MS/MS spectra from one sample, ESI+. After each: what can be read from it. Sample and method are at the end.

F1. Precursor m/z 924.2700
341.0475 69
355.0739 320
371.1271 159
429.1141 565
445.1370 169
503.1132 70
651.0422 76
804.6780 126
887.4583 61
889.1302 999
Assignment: Likely siloxane background ion. A better scan would help confirm this. It comes off at 1051 s.

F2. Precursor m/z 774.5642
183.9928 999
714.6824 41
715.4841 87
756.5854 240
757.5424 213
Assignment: Tentatively the lipid PS 36:0 (C42H82NO10P, [M+H-H2O]+). A better scan would help confirm this. It comes off at 1003 s.

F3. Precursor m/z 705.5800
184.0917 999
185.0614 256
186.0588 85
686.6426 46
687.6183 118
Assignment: Tentative composition C40H82O7P+. A better scan would help confirm this. Much of the strong signal is not assigned to this ion. It comes off at 1107 s.

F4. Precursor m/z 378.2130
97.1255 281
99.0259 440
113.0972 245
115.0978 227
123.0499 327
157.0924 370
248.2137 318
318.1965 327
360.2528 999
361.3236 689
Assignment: By mass alone: 115.0978 C4H11N4+, 113.0972 C7H13O+. No formula scored well. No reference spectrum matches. It comes off at 1014 s.

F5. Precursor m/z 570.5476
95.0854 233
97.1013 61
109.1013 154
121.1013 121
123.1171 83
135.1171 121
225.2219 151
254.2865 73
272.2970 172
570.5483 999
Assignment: By mass alone: 135.1171 C10H15+, 123.1171 C9H15+, 121.1013 C9H13+, 109.1013 C8H13+, 95.0854 C7H11+. No formula scored well. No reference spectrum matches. It comes off at 960 s.

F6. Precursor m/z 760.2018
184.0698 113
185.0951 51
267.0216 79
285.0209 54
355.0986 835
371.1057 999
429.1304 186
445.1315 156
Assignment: Likely siloxane background ion. A better scan would help confirm this. It comes off at 1077 s.

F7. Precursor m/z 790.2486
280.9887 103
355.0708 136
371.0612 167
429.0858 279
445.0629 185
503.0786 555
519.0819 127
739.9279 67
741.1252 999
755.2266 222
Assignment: Likely siloxane background ion. A better scan would help confirm this. It comes off at 1028 s.

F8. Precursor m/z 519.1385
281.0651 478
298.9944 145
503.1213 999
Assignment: Likely siloxane background ion. A better scan would help confirm this. It comes off at 1122 s.

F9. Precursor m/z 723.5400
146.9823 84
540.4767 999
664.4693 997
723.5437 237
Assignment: Neutral losses: C3H9N to 664.4693. Tentatively the lipid SM 34:2;O2 (C39H77N2O6P, [M+Na]+). It comes off at 985 s.

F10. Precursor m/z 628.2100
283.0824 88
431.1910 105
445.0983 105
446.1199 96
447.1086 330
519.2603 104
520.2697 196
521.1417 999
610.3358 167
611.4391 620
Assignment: Likely siloxane background ion. A better scan would help confirm this. It comes off at 956 s.

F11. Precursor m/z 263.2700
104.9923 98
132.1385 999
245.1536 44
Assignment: Tentative composition C14H35N2O2+. It comes off at 968 s.

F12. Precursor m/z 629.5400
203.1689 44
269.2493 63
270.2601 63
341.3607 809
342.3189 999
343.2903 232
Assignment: Tentative composition C41H71O4+. What was isolated is the M+2 isotope of that ion. It comes off at 1022 s.

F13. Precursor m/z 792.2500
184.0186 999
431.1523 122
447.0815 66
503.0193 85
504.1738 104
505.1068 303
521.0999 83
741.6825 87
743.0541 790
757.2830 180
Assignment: Likely siloxane background ion. A better scan would help confirm this. It comes off at 1031 s.

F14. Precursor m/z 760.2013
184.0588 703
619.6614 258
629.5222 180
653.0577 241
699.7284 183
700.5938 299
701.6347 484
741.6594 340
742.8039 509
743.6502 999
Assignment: Likely siloxane background ion. A better scan would help confirm this. It comes off at 1002 s.

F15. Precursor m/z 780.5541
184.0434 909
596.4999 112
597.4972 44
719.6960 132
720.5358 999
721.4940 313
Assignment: Neutral losses: C2H4O2 to 720.5358. Probably PC 36:5, C44H78NO8P, as [M+H]+. It comes off at 1025 s.

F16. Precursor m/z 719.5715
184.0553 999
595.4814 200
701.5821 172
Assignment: Tentative composition C39H80N2O7P+. A better scan would help confirm this. Much of the strong signal is not assigned to this ion. It comes off at 1048 s.

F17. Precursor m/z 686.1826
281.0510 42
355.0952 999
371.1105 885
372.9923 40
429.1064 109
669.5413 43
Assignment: Likely siloxane background ion. A better scan would help confirm this. It comes off at 961 s.

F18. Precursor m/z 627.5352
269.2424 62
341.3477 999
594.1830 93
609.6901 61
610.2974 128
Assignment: The ion is C41H71O4+. A better scan would help confirm this. Much of the strong signal is not assigned to this ion. It comes off at 1035 s.

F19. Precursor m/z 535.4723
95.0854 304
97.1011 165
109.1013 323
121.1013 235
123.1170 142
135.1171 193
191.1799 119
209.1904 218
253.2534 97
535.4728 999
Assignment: Tentative composition C34H63O4+. It comes off at 1081 s.

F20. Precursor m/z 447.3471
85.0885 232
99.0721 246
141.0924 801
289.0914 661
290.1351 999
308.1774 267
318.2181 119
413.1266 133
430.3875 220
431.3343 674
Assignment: Tentative composition C28H47O4+. Much of the strong signal is not assigned to this ion. It comes off at 972 s.

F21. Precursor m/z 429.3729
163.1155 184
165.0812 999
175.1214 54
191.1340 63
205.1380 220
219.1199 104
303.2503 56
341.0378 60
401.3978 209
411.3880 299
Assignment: The ion is C29H49O2+. A better scan would help confirm this. Much of the strong signal is not assigned to this ion. It comes off at 963 s.

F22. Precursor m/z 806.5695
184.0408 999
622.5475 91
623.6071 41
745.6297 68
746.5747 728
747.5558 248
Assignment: Tentative composition C46H81NO8P+. It comes off at 1067 s.

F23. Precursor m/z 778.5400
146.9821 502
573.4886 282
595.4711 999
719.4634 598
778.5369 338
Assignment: Tentative composition C42H78NNaO8P+. Likely class: Glycerophospholipids. It comes off at 1045 s.

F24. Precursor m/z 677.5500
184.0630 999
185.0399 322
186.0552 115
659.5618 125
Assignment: Likely inorganic or metal-containing ion. A better scan would help confirm this. It comes off at 954 s.

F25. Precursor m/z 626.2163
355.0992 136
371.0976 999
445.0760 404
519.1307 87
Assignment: Likely siloxane background ion. A better scan would help confirm this. It comes off at 975 s.

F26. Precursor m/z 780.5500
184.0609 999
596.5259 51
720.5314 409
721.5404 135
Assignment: Neutral losses: C2H4O2 to 720.5314. Probably PC 36:5, C44H78NO8P, as [M+H]+. It comes off at 1051 s.

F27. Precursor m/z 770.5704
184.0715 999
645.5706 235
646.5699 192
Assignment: The ion is C43H81NO8P+. It comes off at 1087 s.

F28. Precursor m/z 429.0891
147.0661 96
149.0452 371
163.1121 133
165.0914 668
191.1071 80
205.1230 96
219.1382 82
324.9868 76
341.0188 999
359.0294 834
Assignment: Likely siloxane background ion. It comes off at 994 s.

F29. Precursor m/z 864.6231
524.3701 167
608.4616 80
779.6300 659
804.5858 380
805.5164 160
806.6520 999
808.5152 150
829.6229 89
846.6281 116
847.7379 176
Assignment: Tentative composition C46H90NO11S+. A better scan would help confirm this. It comes off at 1042 s.

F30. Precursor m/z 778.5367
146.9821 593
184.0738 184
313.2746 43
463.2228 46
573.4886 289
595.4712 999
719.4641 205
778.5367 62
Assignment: Neutral losses: C3H9N to 719.4641. Tentative composition C42H78NNaO8P+. Likely class: Glycerophospholipids. It comes off at 1078 s.

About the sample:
Mass spectrometer: LTQ Velos ETD
Sample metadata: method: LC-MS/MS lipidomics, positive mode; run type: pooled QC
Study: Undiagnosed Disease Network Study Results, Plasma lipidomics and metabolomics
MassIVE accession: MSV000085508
